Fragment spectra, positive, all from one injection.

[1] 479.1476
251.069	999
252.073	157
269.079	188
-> The ion is C28H24NaO6+. Observed at 1.0 min.

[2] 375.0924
116.071	134
119.048	68	C8H7O+
127.039	999	C6H7O3+
128.043	86
145.050	52	C6H9O4+
147.046	186
148.049	103
151.041	49
158.998	47
163.039	53	C9H7O3+
169.047	81
193.053	53
203.053	42
213.053	83
213.080	60
229.085	111	C14H13O3+ (CH6O8 lost)
261.062	49
271.088	72
332.060	52
337.018	56
373.111	372
375.089	147	precursor
-> Tentative composition C15H19O11+. This scan alone may not settle the call. (p = 0.81). Observed at 0.8 min.

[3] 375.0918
116.069	126
121.027	66
127.039	999	C6H7O3+
132.101	78
147.043	272	C9H7O2+
151.036	81
159.030	67
163.041	93
180.077	69
199.047	67
212.047	67
213.054	182	C13H9O3+ (C2H10O8 lost)
216.029	70
222.078	73
229.107	78	C11H17O5+ (C4H2O6 lost)
269.083	111
291.002	135
292.023	72
349.058	99
373.114	191
373.183	97
375.087	136
-> Tentative composition C15H19O11+. This scan alone may not settle the call. (p = 0.81). Observed at 0.8 min.

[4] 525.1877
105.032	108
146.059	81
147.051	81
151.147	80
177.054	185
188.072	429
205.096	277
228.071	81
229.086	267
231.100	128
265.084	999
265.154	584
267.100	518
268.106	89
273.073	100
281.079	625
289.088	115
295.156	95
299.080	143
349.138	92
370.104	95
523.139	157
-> By mass alone: 151.147 C11H19+. Observed at 0.8 min.

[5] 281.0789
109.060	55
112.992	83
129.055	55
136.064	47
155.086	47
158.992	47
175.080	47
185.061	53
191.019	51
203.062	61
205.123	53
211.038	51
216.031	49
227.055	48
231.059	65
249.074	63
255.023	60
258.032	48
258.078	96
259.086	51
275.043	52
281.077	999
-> Tentative composition C15H14NaO4+. This scan alone may not settle the call. Observed at 1.0 min.

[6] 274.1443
85.102	17	C6H13+ (C10H7NO3 lost)
104.975	16
117.081	26
131.060	24
137.132	20	C10H17+ (C6H3NO3 lost)
144.080	94	C10H10N+ (C6H10O3 lost)
172.076	161	C11H10NO+ (C5H10O2 lost)
188.984	20
190.092	19
202.086	193	C12H12NO2+ (C4H8O lost)
203.089	78
216.099	36
223.103	26
224.110	52
226.087	90	C14H12NO2+ (C2H8O lost)
227.086	21
229.084	120
236.198	17
256.133	287	C16H18NO2+ (H2O lost)
259.097	71
265.196	21
274.144	999	precursor
-> The ion is C16H20NO3+. This scan alone may not settle the call. (p = 0.92). Observed at 0.8 min.

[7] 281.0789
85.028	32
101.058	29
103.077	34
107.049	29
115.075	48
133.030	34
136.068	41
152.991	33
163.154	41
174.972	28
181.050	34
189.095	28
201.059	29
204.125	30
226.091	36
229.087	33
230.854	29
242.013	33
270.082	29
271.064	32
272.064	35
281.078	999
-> Tentative composition C15H14NaO4+. This scan alone may not settle the call. Observed at 1.0 min.

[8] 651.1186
81.029	78
107.098	75
145.028	91	C9H5O2+
163.147	97	C12H19+
177.054	122	C10H9O3+
259.097	206	C15H15O4+
265.160	84
297.082	76	C10H17O10+
297.115	73
298.034	73
327.163	151
331.101	106	C14H19O9+
331.221	191
334.109	78
336.950	81	C3H6NaO17+
337.056	999	C15H13O9+
338.057	291
345.237	169
365.095	128
367.174	84
397.075	118	C17H17O11+
529.074	78
-> Tentative composition C26H28NaO18+. This scan alone may not settle the call. (p = 0.81). Observed at 0.8 min.

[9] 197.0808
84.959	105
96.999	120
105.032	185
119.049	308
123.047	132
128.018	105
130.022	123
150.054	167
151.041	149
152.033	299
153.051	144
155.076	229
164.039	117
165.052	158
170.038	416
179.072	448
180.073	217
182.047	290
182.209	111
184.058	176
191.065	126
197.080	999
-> Tentative composition C10H13O4+. Much of the strong signal is not assigned to this ion. Observed at 0.9 min.

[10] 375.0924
116.069	50
127.039	999	C6H7O3+
145.026	55
147.047	92
169.044	57
187.148	46
213.056	88
217.048	52
228.070	41
229.084	94
231.049	44	C9H11O7+ (C6H8O4 lost)
252.997	40
253.082	60
259.096	61
272.077	64
289.054	53	C11H13O9+ (C4H6O2 lost)
298.090	47
354.028	81
363.115	103
373.109	132
375.097	116
-> Tentative composition C15H19O11+. This scan alone may not settle the call. (p = 0.81). Observed at 0.8 min.

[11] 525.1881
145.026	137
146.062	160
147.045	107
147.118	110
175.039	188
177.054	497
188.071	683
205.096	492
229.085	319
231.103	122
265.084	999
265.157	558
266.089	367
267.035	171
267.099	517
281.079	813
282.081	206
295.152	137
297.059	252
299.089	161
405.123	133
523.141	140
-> No confident match or formula. Observed at 0.8 min.

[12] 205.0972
81.069	50	C6H9+ (C5H4N2O2 lost)
85.030	47
109.064	44	C7H9O+ (C4H4N2O lost)
109.105	55
110.105	47
117.055	46
118.065	125	C8H8N+ (*c1c[nH]c2ccccc12)
132.080	123
144.079	139
145.087	63
146.060	436	C9H8NO+ (C2H5NO lost)
147.062	89
148.121	47
159.091	49	C10H11N2+ tryptophan immonium
160.072	126
170.062	60
188.071	999	C11H10NO2+ (NH3 lost)
189.073	66
205.097	169	precursor
-> [M+H]+ of C11H12N2O2, probably Tryptophan, NC(Cc1c[nH]c2ccccc12)C(=O)O. Likely class: Indoles and derivatives. This scan alone may not settle the call. (p = 0.87). Observed at 1.0 min.
Possible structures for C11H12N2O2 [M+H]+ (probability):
- Tryptophan, NC(Cc1c[nH]c2ccccc12)C(=O)O, p=0.87
- not listed, p=0.13

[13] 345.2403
81.031	561	C3H6NaO+
105.035	45
107.086	119	C8H11+
109.096	50
116.073	118
121.029	105	C7H5O2+
125.057	559	C5H10NaO2+
126.062	54
133.104	99
135.118	55
149.136	48
151.042	45
164.151	51
203.176	72
213.053	59
229.086	84
243.125	53
243.172	999	C15H24NaO+ (C5H10O2 lost)
261.185	108	C17H25O2+ (C3H9NaO lost)
327.152	56
343.244	65
345.240	412	precursor
-> Ion C20H34NaO3+, likely [M+Na]+ of C20H34O3; structure open. This scan alone may not settle the call. (p = 0.79). Observed at 1.0 min.
Possible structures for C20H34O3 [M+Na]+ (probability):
- CC(C)CC(=O)OC1CC2(C)OC(C)(C)C1CC1C(C)CCC12, p=0.09
- CC1=CCC2(C)CCC(O)(C(C)C)C2C(OC(=O)CC(C)C)C1, p=0.04
- CCC(C)C(=O)OC(C)(C)C12CC3CC(C1)C(C(C)(C)O)(C3)C2, p=0.03
- not listed, p=0.84

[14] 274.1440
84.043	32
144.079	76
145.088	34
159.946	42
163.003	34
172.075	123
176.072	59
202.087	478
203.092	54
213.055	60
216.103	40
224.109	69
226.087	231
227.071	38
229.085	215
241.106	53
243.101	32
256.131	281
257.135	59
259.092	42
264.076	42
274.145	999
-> Tentative composition C16H20NO3+. Observed at 0.9 min.

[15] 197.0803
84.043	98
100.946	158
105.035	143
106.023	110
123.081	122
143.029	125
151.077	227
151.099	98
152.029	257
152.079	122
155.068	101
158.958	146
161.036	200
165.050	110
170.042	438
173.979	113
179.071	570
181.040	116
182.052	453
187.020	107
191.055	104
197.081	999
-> The ion is C10H13O4+. This scan alone may not settle the call. Much of the strong signal is not assigned to this ion. Observed at 0.8 min.

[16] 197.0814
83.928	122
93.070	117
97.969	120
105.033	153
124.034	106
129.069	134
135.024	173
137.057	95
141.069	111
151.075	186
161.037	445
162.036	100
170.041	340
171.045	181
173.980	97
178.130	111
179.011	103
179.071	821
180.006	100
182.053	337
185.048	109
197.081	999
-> Tentative composition C10H13O4+. Much of the strong signal is not assigned to this ion. Observed at 0.8 min.

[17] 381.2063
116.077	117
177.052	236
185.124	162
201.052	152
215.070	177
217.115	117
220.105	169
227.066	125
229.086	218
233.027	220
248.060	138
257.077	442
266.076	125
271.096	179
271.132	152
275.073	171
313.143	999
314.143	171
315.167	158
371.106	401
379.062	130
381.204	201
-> Tentative composition C24H29O4+. This scan alone may not settle the call. Much of the strong signal is not assigned to this ion. Observed at 0.8 min.

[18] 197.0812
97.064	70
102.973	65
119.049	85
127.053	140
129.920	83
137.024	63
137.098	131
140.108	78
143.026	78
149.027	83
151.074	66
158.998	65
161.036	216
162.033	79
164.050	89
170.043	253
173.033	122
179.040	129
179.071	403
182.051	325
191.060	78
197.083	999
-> Precursor loses H2O to 179.071. By mass alone: 97.064 C6H9O+. Observed at 0.9 min.

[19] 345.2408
81.030	658	C3H6NaO+
81.068	166
107.086	178	C8H11+
116.071	109
119.087	75
121.102	70	C9H13+
125.058	838	C5H10NaO2+
143.068	165	C5H12NaO3+
147.118	116
149.136	94
163.146	79
178.062	69
183.099	149	C8H16NaO3+ (C12H18 lost)
213.066	65
229.098	68
239.068	81
243.174	999	C17H23O+ (C3H11NaO2 lost)
244.177	267
261.180	199
303.106	66
327.159	200
345.241	511	precursor
-> Ion C20H34NaO3+, likely [M+Na]+ of C20H34O3; structure open. (p = 0.77). Observed at 1.0 min.

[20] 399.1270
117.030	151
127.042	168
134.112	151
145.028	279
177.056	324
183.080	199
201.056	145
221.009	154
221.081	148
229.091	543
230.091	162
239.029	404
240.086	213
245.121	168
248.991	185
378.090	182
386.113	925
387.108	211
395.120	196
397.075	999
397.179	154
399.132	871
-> Unknown. Observed at 0.9 min.

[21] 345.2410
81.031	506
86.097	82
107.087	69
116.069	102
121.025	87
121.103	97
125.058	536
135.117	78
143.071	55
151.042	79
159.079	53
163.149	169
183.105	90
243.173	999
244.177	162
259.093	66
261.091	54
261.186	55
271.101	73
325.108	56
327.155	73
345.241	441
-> The ion is C20H34NaO3+. This scan alone may not settle the call. Observed at 1.0 min.

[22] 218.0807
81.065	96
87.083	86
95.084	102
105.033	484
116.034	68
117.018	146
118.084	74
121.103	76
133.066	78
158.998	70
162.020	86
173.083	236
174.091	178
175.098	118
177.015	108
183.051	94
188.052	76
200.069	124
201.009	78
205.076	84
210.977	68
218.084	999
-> Precursor loses H2O to 200.069, CO2 to 174.091. Ranked ion formulas (unconfirmed): C12H12NO3+ 0.40. Observed at 0.8 min.

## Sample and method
Organism: Citrus sinensis
Instrument: maXis 4G
Preparation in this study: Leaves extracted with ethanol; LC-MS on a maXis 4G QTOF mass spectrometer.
Material: leaf
Extract: ethanol
Method: maXis 4G LC-MS
Project: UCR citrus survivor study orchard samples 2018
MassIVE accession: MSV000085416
